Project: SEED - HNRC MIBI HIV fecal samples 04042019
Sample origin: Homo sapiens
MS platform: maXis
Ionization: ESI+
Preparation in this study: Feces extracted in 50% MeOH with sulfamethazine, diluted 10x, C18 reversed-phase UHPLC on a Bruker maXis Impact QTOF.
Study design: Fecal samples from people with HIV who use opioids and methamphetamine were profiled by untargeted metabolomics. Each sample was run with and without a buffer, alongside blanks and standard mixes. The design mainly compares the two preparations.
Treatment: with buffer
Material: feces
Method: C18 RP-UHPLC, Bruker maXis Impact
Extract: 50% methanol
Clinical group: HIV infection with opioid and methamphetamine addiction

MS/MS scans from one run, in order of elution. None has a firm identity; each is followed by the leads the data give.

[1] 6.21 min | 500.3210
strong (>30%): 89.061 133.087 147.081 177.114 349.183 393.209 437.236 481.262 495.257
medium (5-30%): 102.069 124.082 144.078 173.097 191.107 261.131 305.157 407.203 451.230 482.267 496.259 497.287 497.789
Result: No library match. No formula scored well. Small ions: 89.061 C4H9O2+.

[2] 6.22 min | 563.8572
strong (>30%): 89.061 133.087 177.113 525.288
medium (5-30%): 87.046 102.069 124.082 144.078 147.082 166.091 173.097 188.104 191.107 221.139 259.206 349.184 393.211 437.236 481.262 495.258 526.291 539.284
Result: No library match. No formula scored well. Small ions: 89.061 C4H9O2+.

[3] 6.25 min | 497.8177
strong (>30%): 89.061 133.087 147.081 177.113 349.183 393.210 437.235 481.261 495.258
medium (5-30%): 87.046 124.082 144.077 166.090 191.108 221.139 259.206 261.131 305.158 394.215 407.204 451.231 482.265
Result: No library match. No formula scored well. Small ions: 89.061 C4H9O2+.

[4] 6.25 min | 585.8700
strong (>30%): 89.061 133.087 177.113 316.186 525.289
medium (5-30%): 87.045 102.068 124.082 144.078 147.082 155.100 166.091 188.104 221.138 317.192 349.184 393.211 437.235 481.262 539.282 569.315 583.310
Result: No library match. No formula scored well. Small ions: 89.061 C4H9O2+, 87.045 C4H7O2+.

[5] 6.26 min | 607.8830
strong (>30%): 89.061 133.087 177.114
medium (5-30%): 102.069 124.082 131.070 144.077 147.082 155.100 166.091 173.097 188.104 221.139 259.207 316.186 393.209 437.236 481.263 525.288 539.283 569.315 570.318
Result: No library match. No formula scored well. Small ions: 89.061 C4H9O2+.

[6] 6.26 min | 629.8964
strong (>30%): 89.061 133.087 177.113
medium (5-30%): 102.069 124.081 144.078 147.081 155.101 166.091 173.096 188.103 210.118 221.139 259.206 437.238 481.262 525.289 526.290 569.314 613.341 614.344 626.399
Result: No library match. No formula scored well. Small ions: 89.061 C4H9O2+.

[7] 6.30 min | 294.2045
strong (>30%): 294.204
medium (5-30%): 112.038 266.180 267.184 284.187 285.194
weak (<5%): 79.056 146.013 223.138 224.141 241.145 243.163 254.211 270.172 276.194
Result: [M+Na]+ of C15H29NO3; probably N-Dodecanoyl-N-methylglycine, CCCCCCCCCCCC(=O)N(C)CC(=O)O or a near isomer.
Annotated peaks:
112.038 C3H7NNaO2+
276.194 C15H27NNaO2+
294.204 C15H29NNaO3+ (precursor)
Candidates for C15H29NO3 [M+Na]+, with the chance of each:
N-Dodecanoyl-N-methylglycine, CCCCCCCCCCCC(=O)N(C)CC(=O)O (85%)
other (15%)

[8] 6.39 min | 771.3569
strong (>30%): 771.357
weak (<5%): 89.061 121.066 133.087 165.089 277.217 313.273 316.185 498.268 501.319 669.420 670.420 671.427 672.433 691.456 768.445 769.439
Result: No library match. No formula scored well. Small ions: 133.087 C6H13O3+, 89.061 C4H9O2+.

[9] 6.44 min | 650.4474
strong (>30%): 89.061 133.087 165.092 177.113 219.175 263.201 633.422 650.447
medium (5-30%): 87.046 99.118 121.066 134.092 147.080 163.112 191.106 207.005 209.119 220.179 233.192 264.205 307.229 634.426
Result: Tentatively CCCCCCCCOc1ccc(COCCOCCOCCOCCOCCOCCOCCOCCOCCO)cc1 or a related isomer (C33H60O11, [M+NH4]+).
Annotated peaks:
87.046 C4H7O2+
89.061 C4H9O2+
99.118 C7H15+
121.066 C8H9O+
133.087 C6H13O3+
163.112 C11H15O+
165.092 C10H13O2+
177.113 C8H17O4+
209.119 C12H17O3+
219.175 C15H23O+
233.192 C16H25O+
263.201 C17H27O2+
307.229 C19H31O3+
633.422 C33H61O11+
650.447 C33H64NO11+ (precursor)

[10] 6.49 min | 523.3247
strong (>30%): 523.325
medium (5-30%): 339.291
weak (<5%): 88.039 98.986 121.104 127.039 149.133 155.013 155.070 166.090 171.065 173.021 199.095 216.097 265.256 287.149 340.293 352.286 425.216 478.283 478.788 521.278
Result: Tentative composition C27H48NaO8+. Another ion of the same compound would help confirm this.
Annotated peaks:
127.039 C6H7O3+
149.133 C11H17+
171.065 C8H11O4+
199.095 C8H16NaO4+
265.256 C18H33O+
425.216 C20H34NaO8+
523.325 C27H48NaO8+ (precursor)

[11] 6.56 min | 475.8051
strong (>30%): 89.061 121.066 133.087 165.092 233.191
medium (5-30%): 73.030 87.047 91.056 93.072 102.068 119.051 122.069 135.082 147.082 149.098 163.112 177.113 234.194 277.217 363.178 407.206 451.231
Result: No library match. No formula scored well. Small ions: 93.072 C7H9+, 91.056 C7H7+, 89.061 C4H9O2+.

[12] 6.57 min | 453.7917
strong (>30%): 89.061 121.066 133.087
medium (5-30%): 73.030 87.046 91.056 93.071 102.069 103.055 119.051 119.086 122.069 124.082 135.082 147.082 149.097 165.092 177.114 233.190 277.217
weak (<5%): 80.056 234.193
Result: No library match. No formula scored well. Small ions: 135.082 C9H11O+, 103.055 C8H7+, 93.071 C7H9+, 91.056 C7H7+, 89.061 C4H9O2+, 87.046 C4H7O2+.

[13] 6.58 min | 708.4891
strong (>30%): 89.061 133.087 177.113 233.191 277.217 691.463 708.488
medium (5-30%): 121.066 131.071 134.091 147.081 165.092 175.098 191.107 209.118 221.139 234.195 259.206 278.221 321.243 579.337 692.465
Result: Tentatively Octoxynol-11, CC(C)(C)CC(C)(C)c1ccc(OCCOCCOCCOCCOCCOCCOCCOCCOCCOCCOCCO)cc1 or a related isomer (C36H66O12, [M+NH4]+).
Annotated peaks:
89.061 C4H9O2+
121.066 C8H9O+
131.071 C6H11O3+
133.087 C6H13O3+
147.081 C10H11O+
165.092 C10H13O2+
175.098 C8H15O4+
177.113 C8H17O4+
191.107 C12H15O2+
209.118 C12H17O3+
221.139 C10H21O5+
233.191 C16H25O+
259.206 C18H27O+
277.217 C18H29O2+
321.243 C20H33O3+
579.337 C28H51O12+
691.463 C36H67O12+
708.488 C36H70NO12+ (precursor)
Candidates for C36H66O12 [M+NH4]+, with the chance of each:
Octoxynol-11, CC(C)(C)CC(C)(C)c1ccc(OCCOCCOCCOCCOCCOCCOCCOCCOCCOCCOCCO)cc1 (42%)
CCCCCCCCc1ccc(OCCOCCOCCOCCOCCOCCOCCOCCOCCOCCOCCO)cc1 (11%)
other (47%)

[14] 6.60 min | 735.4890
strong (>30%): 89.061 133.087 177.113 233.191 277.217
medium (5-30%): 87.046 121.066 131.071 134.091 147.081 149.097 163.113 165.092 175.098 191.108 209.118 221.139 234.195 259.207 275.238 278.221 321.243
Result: Tentatively CCCCCCCCc1ccc(OCCOCCOCCOCCOCCOCCOCCOCCOCCOCCOCCOCCO)cc1 or a related isomer (C38H70O13, [M+H]+).
Annotated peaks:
87.046 C4H7O2+
89.061 C4H9O2+
121.066 C8H9O+
131.071 C6H11O3+
133.087 C6H13O3+
147.081 C10H11O+
149.097 C10H13O+
163.113 C11H15O+
165.092 C10H13O2+
175.098 C8H15O4+
177.113 C8H17O4+
191.108 C12H15O2+
209.118 C12H17O3+
221.139 C10H21O5+
233.191 C16H25O+
259.207 C18H27O+
275.238 C19H31O+
277.217 C18H29O2+
321.243 C20H33O3+
Candidates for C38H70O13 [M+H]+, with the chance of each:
CC(C)(C)CC(C)(C)c1ccc(OCCOCCOCCOCCOCCOCCOCCOCCOCCOCCOCCOCCO)cc1 (30%)
CCCCCCCCc1ccc(OCCOCCOCCOCCOCCOCCOCCOCCOCCOCCOCCOCCO)cc1 (16%)
other (54%)

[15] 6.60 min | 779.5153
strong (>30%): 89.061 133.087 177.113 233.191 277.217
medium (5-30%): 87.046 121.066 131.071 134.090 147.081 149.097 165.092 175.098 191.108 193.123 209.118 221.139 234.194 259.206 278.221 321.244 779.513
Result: Tentative composition C40H75O14+.
Annotated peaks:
87.046 C4H7O2+
89.061 C4H9O2+
121.066 C8H9O+
131.071 C6H11O3+
133.087 C6H13O3+
147.081 C10H11O+
149.097 C10H13O+
165.092 C10H13O2+
175.098 C8H15O4+
177.113 C8H17O4+
191.108 C12H15O2+
193.123 C12H17O2+
209.118 C12H17O3+
221.139 C10H21O5+
233.191 C16H25O+
259.206 C18H27O+
277.217 C18H29O2+
321.244 C20H33O3+
779.513 C40H75O14+ (precursor)

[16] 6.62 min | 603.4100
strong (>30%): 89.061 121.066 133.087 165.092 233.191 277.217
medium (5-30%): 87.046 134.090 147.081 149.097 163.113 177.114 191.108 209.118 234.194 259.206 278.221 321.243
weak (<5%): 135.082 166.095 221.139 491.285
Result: Tentatively Igepal CA, CC(C)(C)CC(C)(C)c1ccc(OCCOCCOCCOCCOCCOCCOCCOCCOCCO)cc1 (C32H58O10, [M+H]+). Likely class: Benzene and substituted derivatives.
Annotated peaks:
87.046 C4H7O2+
89.061 C4H9O2+
121.066 C8H9O+
133.087 C6H13O3+
135.082 C9H11O+
147.081 C10H11O+
149.097 C10H13O+
163.113 C11H15O+
165.092 C10H13O2+
177.114 C8H17O4+
191.108 C12H15O2+
209.118 C12H17O3+
233.191 C16H25O+
259.206 C18H27O+
277.217 C18H29O2+
321.243 C20H33O3+
491.285 C24H43O10+
Candidates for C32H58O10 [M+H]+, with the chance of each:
Igepal CA, CC(C)(C)CC(C)(C)c1ccc(OCCOCCOCCOCCOCCOCCOCCOCCOCCO)cc1 (55%)
other (45%)

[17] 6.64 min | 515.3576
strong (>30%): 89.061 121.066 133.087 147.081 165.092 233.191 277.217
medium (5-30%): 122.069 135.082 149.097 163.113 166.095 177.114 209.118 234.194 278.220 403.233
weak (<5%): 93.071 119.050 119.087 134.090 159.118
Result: Tentatively CC(C)(C)CC(C)(C)c1ccc(OCCOCCOCCOCCOCCOCCOCCO)cc1 (C28H50O8, [M+H]+).
Annotated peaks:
93.071 C7H9+
121.066 C8H9O+
135.082 C9H11O+
147.081 C10H11O+
149.097 C10H13O+
163.113 C11H15O+
165.092 C10H13O2+
209.118 C12H17O3+
233.191 C16H25O+
277.217 C18H29O2+
403.233 C20H35O8+
Candidates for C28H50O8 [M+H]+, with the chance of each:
CC(C)(C)CC(C)(C)c1ccc(OCCOCCOCCOCCOCCOCCOCCO)cc1 (65%)
CCCCCCCCc1ccc(OCCOCCOCCOCCOCCOCCOCCO)cc1 (3%)
other (32%)

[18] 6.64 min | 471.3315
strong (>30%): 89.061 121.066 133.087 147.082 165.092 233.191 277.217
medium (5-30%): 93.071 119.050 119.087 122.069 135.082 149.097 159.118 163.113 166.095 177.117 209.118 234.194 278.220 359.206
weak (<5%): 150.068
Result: Tentatively CC(C)(C)CC(C)(C)c1ccc(OCCOCCOCCOCCOCCOCCO)cc1 (C26H46O7, [M+H]+). Likely class: Benzene and substituted derivatives.
Annotated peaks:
93.071 C7H9+
119.050 C8H7O+
119.087 C9H11+
121.066 C8H9O+
135.082 C9H11O+
147.082 C10H11O+
149.097 C10H13O+
159.118 C12H15+
163.113 C11H15O+
165.092 C10H13O2+
209.118 C12H17O3+
233.191 C16H25O+
277.217 C18H29O2+
Candidates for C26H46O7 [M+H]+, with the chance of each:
CC(C)(C)CC(C)(C)c1ccc(OCCOCCOCCOCCOCCOCCO)cc1 (64%)
other (36%)

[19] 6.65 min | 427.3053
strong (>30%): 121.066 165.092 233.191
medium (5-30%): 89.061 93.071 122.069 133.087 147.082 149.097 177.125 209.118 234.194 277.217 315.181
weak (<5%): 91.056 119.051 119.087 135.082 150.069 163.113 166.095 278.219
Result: Likely CC(C)(C)CC(C)(C)c1ccc(OCCOCCOCCOCCOCCO)cc1 (C24H42O6, [M+H]+). Likely class: Benzene and substituted derivatives.
Annotated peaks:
93.071 C7H9+
119.051 C8H7O+
119.087 C9H11+
121.066 C8H9O+
135.082 C9H11O+
147.082 C10H11O+
149.097 C10H13O+
163.113 C11H15O+
165.092 C10H13O2+
209.118 C12H17O3+
233.191 C16H25O+
277.217 C18H29O2+
315.181 C16H27O6+
Candidates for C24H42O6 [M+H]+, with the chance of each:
CC(C)(C)CC(C)(C)c1ccc(OCCOCCOCCOCCOCCO)cc1 (72%)
CCCCCC(C)(C)c1ccc(OCCOCCOCCOCCOCCO)cc1 (3%)
other (25%)

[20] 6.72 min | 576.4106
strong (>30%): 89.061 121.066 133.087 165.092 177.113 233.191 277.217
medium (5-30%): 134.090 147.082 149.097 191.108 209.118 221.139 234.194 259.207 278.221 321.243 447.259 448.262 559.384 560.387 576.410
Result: Tentatively Anapoe-X-114, CC(C)(C)CC(C)(C)c1ccc(OCCOCCOCCOCCOCCOCCOCCOCCO)cc1 (C30H54O9, [M+NH4]+). Likely class: Benzene and substituted derivatives.
Annotated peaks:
89.061 C4H9O2+
121.066 C8H9O+
133.087 C6H13O3+
147.082 C10H11O+
149.097 C10H13O+
165.092 C10H13O2+
177.113 C8H17O4+
191.108 C12H15O2+
209.118 C12H17O3+
221.139 C10H21O5+
233.191 C16H25O+
259.207 C18H27O+
277.217 C18H29O2+
447.259 C22H39O9+
559.384 C30H55O9+
576.410 C30H58NO9+ (precursor)
Candidates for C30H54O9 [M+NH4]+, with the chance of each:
Anapoe-X-114, CC(C)(C)CC(C)(C)c1ccc(OCCOCCOCCOCCOCCOCCOCCOCCO)cc1 (59%)
other (41%)

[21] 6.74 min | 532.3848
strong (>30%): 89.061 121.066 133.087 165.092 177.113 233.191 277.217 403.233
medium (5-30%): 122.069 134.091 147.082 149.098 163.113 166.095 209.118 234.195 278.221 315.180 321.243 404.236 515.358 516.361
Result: Likely CC(C)(C)CC(C)(C)c1ccc(OCCOCCOCCOCCOCCOCCOCCO)cc1 (C28H50O8, [M+NH4]+). Likely class: Benzene and substituted derivatives.
Annotated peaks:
121.066 C8H9O+
147.082 C10H11O+
149.098 C10H13O+
163.113 C11H15O+
165.092 C10H13O2+
209.118 C12H17O3+
233.191 C16H25O+
277.217 C18H29O2+
315.180 C16H27O6+
403.233 C20H35O8+
515.358 C28H51O8+
Candidates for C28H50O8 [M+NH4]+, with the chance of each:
CC(C)(C)CC(C)(C)c1ccc(OCCOCCOCCOCCOCCOCCOCCO)cc1 (76%)
other (24%)

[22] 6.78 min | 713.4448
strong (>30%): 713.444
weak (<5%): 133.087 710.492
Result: Likely formula C36H66O12 ([M+Na]+, ion C36H66NaO12+). Another ion of the same compound would help confirm this.
Annotated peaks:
133.087 C6H13O3+
713.444 C36H66NaO12+ (precursor)
